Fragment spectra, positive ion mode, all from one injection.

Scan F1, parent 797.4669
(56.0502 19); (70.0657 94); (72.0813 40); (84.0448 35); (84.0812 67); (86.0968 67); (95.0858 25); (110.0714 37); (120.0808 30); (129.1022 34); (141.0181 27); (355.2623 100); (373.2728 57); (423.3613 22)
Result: By mass alone: 120.0808 C8H10N+, 110.0714 C5H8N3+, 95.0858 C7H11+, 86.0968 C5H12N+, 84.0812 C5H10N+, 84.0448 C4H6NO+, 72.0813 C4H10N+, 70.0657 C4H8N+, 56.0502 C3H6N+. Commonly read as 120.0808 (phenylalanine immonium), 110.0714 (histidine immonium), 86.0968 (leucine or isoleucine immonium), though other structures fit. Formula: undetermined. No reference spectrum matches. RT = 2.7 min

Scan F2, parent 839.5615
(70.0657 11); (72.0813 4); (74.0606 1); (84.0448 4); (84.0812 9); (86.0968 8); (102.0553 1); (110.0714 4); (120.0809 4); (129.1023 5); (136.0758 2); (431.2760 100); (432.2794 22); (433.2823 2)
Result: By mass alone: 86.0968 C5H12N+, 84.0812 C5H10N+, 70.0657 C4H8N+. Formula: undetermined. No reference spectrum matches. RT = 2.7 min

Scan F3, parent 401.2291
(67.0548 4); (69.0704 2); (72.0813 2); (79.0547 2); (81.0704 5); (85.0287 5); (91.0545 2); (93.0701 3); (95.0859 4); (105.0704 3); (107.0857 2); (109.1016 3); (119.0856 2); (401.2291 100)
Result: By mass alone: 119.0856 C9H11+, 109.1016 C8H13+, 107.0857 C8H11+, 105.0704 C8H9+, 95.0859 C7H11+, 93.0701 C7H9+, 91.0545 C7H7+, 85.0287 C4H5O2+, 81.0704 C6H9+, 79.0547 C6H7+, 72.0813 C4H10N+, 69.0704 C5H9+, 67.0548 C5H7+. Commonly read as 91.0545 (benzyl or tropylium), though other structures fit. Tentative formulas, best first: C19H33N2O7+ (100% of fragment height). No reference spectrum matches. RT = 2.7 min

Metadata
Organism or sample type: Mus musculus
Acquired on: Q Exactive Plus
Health: acute Chagas disease
Treatment: infected, vehicle (water)
Time: 17 days after infection
Strain: C3H/HeJ
Method: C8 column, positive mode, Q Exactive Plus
Material: oesophagus
Study: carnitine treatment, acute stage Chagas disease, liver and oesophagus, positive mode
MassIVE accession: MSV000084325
